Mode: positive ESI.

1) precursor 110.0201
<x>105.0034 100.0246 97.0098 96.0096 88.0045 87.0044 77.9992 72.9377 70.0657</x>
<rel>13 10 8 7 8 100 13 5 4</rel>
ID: Likely magnesium adduct ion: MgC2H4N3O+. (p = 0.91). tR 0.1 min.

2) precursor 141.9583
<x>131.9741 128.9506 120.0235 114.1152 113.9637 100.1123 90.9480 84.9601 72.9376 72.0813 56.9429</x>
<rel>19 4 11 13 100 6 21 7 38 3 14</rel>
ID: Likely inorganic or metal-containing ion. (p = 0.80). tR 0.4 min.

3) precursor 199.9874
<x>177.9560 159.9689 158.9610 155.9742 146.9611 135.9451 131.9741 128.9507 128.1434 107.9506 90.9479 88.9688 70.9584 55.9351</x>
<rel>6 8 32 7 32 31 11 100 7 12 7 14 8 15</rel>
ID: Likely inorganic or metal-containing ion. (p = 0.80). tR 0.1 min.

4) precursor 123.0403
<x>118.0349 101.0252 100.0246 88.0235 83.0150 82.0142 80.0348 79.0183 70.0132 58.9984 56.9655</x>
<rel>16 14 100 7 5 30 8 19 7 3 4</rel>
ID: Likely magnesium adduct ion: MgC4H7N2O+. (p = 0.60). tR 0.2 min.

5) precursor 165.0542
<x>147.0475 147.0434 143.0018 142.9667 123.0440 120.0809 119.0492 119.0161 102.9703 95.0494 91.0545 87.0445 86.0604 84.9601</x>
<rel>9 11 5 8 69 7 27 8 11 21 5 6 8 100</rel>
<label>"" "C9H7O2+ loss of H2O" "" "" "C7H7O2+ loss of C2H2O" "" "C8H7O+ loss of CH2O2" "" "" "C6H7O+ loss of C3H2O2" "C7H7+ loss of C2H2O3" "" "" ""</label>
ID: The ion is C9H9O3+. (p = 1.00). tR 0.4 min.

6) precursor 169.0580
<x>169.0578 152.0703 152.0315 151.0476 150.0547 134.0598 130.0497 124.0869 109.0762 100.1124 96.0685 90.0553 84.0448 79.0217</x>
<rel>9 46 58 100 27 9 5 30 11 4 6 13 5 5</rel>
<label>"precursor" "" "C5H7NNaO3+ loss of NH3" "C5H8N2NaO2+ loss of H2O" "" "" "C5H8NO3+ loss of H2NNa" "" "" "" "" "C3H8NO2+ loss of C2H2NNaO" "C4H6NO+ loss of CH4NNaO2" ""</label>
ID: [M+Na]+ of C5H10N2O3; best candidate, uncertain: Glutamine, NC(=O)CCC(N)C(=O)O. (p = 0.58). tR 0.3 min.
Ranked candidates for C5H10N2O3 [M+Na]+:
  Glutamine, NC(=O)CCC(N)C(=O)O: 0.58
  not listed: 0.42

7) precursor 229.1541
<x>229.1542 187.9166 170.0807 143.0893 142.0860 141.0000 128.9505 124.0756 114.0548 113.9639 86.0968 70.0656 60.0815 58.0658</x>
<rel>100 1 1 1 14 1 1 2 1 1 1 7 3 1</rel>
<label>"precursor" "" "C8H12NO3+ loss of C3H9N" "" "C7H12NO2+ loss of C4H9NO" "" "" "C7H10NO+" "C5H8NO2+" "" "C5H12N+" "C4H8N+" "C3H10N+" "C3H8N+"</label>
ID: [M]+ of C11H21N2O3; best candidate, uncertain: Tmap, CC(C(=O)N1CCCC1C(=O)[O-])[N+](C)(C)C. (p = 0.70). tR 0.4 min.
Ranked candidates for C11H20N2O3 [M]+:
  Tmap, CC(C(=O)N1CCCC1C(=O)[O-])[N+](C)(C)C: 0.70
  not listed: 0.30

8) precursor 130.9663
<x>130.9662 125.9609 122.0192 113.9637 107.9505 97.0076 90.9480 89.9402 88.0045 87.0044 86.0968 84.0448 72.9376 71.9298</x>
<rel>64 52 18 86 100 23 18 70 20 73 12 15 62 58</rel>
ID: Likely iron adduct ion: FeC2H5NO2+. (p = 0.97). tR 0.1 min.

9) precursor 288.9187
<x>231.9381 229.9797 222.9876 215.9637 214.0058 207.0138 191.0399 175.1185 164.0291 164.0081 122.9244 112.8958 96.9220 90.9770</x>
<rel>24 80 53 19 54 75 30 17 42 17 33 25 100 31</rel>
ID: Likely inorganic or metal-containing ion. (p = 0.80). tR 0.2 min.

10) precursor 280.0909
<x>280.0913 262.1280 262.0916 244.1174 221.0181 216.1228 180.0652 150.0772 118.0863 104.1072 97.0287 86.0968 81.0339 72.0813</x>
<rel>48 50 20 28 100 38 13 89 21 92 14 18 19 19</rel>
<label>"precursor" "" "" "" "C5H11NaO6P+ loss of C3H9N" "" "" "" "C5H12NO2+" "C5H14NO+" "C5H5O2+" "C5H12N+" "C5H5O+" "C4H10N+"</label>
ID: [M+Na]+ of C8H20NO6P; best candidate, uncertain: Glycero-3-phosphocholine, C[N+](C)(C)CCOP(=O)([O-])OCC(O)CO. (p = 0.56). tR 0.2 min.
Ranked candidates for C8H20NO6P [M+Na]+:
  Glycero-3-phosphocholine, C[N+](C)(C)CCOP(=O)([O-])OCC(O)CO: 0.56
  beta-glycerylphosphocholine, C[N+](C)(C)CCOP(=O)([O-])OC(CO)CO: 0.05
  not listed: 0.39

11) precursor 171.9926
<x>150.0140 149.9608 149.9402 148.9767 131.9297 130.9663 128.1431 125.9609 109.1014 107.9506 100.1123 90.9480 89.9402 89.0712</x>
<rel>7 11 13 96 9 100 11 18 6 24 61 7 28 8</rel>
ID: Likely inorganic or metal-containing ion. (p = 0.80). tR 0.1 min.

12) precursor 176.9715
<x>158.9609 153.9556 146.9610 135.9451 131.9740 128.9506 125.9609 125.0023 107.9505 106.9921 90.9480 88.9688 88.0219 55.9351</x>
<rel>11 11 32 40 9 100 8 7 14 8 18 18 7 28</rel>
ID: Likely inorganic or metal-containing ion. (p = 0.80). tR 0.1 min.

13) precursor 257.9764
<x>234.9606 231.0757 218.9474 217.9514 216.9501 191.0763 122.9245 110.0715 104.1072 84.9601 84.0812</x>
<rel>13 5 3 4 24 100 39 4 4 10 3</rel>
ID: Likely inorganic or metal-containing ion. This scan alone may not settle the call. (p = 0.78). tR 0.2 min.

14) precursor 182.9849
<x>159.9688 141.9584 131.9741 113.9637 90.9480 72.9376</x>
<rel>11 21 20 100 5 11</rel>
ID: Likely inorganic or metal-containing ion. (p = 0.80). tR 0.1 min.

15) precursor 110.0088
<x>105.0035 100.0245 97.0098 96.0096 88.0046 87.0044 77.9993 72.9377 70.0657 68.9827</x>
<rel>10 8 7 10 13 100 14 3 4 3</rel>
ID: Likely magnesium adduct ion: MgC3H4NO2+. (p = 0.94). tR 0.1 min.

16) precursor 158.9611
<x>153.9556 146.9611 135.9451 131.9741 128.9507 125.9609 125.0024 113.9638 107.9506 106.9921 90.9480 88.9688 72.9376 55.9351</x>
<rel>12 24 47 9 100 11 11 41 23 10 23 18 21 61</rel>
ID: Likely inorganic or metal-containing ion. (p = 0.80). tR 0.0 min.

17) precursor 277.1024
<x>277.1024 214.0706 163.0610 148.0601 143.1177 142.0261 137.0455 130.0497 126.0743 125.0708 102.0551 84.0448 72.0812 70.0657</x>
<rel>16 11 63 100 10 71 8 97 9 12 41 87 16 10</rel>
<label>"precursor" "C9H12NO5+ loss of CH5NO2" "C6H11O5+" "C5H10NO4+" "C7H15N2O+" "C6H6O4+•" "" "C5H8NO3+" "" "C6H9N2O+" "C4H8NO2+" "C4H6NO+" "C4H10N+" "C4H8N+"</label>
ID: [M+H]+ of C10H16N2O7; best candidate, uncertain: .gamma.-Glutamyl-L-glutamic Acid, NC(CCC(=O)NC(CCC(=O)O)C(=O)O)C(=O)O. Class: Carboxylic acids and derivatives. (p = 0.58). tR 0.3 min.
Ranked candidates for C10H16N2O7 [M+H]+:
  .gamma.-Glutamyl-L-glutamic Acid, NC(CCC(=O)NC(CCC(=O)O)C(=O)O)C(=O)O: 0.58
  Glu-glu, NC(CCC(=O)O)C(=O)NC(CCC(=O)O)C(=O)O: 0.11
  2-[(4-amino-1-carboxy-4-oxobutyl)amino]pentanedioic acid, NC(=O)CCC(NC(CCC(=O)O)C(=O)O)C(=O)O: 0.03
  not listed: 0.28

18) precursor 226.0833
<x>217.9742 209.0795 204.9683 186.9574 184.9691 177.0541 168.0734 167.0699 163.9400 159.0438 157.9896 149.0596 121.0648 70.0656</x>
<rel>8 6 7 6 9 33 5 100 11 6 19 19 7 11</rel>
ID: Small ions: 121.0648 C8H9O+, 70.0656 C4H8N+. tR 0.4 min.

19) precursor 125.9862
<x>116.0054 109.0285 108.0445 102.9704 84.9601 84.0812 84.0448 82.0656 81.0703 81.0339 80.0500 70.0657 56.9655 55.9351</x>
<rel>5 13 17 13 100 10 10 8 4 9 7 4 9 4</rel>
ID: Likely calcium adduct ion: CaC3H4NO2+. (p = 0.65). tR 0.3 min.

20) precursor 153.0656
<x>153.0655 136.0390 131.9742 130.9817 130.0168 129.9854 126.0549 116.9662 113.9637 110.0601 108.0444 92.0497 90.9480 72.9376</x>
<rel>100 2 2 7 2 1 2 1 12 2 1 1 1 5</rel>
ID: C7H9N2O2+; most likely C7H8N2O2 as [M+H]+. No structure assigned. tR 0.4 min.

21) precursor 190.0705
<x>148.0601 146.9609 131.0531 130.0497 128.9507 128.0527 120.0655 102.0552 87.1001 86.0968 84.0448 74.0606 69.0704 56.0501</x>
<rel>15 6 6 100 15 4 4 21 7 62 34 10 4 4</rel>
<label>"C5H10NO4+ loss of C2H2O" "" "" "C5H8NO3+ loss of C2H4O2" "" "" "" "C4H8NO2+ loss of C3H4O3" "" "" "C4H6NO+" "C3H8NO+" "" ""</label>
ID: Tentatively N-acetyl-dl-glutamic acid, CC(=O)NC(CCC(=O)O)C(=O)O or a related isomer (C7H11NO5, [M+H]+). Class: Carboxylic acids and derivatives. (p = 0.61). tR 0.4 min.
Ranked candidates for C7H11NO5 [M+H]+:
  N-acetyl-dl-glutamic acid, CC(=O)NC(CCC(=O)O)C(=O)O: 0.30
  not listed: 0.70

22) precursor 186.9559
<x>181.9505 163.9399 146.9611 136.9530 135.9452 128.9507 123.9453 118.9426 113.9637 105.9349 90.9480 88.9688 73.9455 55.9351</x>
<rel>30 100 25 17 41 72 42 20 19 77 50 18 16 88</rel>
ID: Likely inorganic or metal-containing ion. (p = 0.80). tR 0.1 min.

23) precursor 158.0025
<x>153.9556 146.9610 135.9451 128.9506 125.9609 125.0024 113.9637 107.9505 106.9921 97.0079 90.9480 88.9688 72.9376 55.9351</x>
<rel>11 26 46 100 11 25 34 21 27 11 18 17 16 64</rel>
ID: Likely inorganic or metal-containing ion. (p = 0.80). tR 0.1 min.

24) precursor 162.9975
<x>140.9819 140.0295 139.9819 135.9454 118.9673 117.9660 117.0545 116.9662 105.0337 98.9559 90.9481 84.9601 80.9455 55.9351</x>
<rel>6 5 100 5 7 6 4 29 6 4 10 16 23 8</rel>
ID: Likely inorganic or metal-containing ion. (p = 0.80). tR 0.1 min.

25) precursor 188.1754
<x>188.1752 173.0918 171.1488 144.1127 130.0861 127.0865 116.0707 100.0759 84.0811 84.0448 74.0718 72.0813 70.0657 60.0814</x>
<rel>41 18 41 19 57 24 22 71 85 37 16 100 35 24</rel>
<label>"precursor" "" "C9H19N2O+ loss of NH3" "C6H14N3O+ loss of C3H8" "" "" "" "C5H10NO+ (piece *CCCNC(C)=O)" "C5H10N+" "C4H6NO+" "" "C4H10N+ (piece *CCCCN)" "C4H8N+" "C3H10N+"</label>
ID: [M+H]+ of C9H21N3O, probably N1-Acetylspermidine, CC(=O)NCCCNCCCCN. Class: Carboximidic acids and derivatives. (p = 0.76). tR 0.2 min.
Ranked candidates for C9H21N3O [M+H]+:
  N1-Acetylspermidine, CC(=O)NCCCNCCCCN: 0.76
  N8-Acetylspermidine, CC(=O)NCCCCNCCCN: 0.03
  not listed: 0.21

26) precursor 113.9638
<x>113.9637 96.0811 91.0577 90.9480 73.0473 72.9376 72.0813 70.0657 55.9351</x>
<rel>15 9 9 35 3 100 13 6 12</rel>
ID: Likely iron adduct ion: FeC2H4NO+. (p = 0.97). tR 0.0 min.

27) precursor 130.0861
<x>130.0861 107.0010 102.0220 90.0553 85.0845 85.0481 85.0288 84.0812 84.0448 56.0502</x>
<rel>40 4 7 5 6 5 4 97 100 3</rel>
<label>"precursor" "" "" "C3H8NO2+ loss of C3H4" "" "" "" "C5H10N+ loss of CH2O2" "C4H6NO+ loss of C2H6O" ""</label>
ID: [M+H]+ of C6H11NO2; best candidate, uncertain: Pipecolic acid, O=C(O)C1CCCCN1. Class: Carboxylic acids and derivatives. (p = 0.69). tR 0.2 min.
Ranked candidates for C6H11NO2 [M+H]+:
  Pipecolic acid, O=C(O)C1CCCCN1: 0.69
  not listed: 0.31

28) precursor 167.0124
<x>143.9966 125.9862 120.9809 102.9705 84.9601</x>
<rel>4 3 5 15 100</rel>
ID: Likely inorganic or metal-containing ion. (p = 0.80). tR 0.1 min.

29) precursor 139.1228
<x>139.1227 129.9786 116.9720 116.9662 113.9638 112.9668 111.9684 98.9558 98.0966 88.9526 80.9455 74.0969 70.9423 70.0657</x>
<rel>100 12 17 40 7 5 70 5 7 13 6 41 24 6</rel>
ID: Ion formula probably C8H15N2+. This ion alone may not settle the call. Some main peaks are unassigned, so the spectrum may be mixed. tR 0.1 min.

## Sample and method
Sample origin: Homo sapiens
Instrument: Q Exactive
Study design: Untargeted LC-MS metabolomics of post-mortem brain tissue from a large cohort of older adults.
Material: brain tissue
Dataset: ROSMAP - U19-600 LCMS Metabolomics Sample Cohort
Keywords: brain
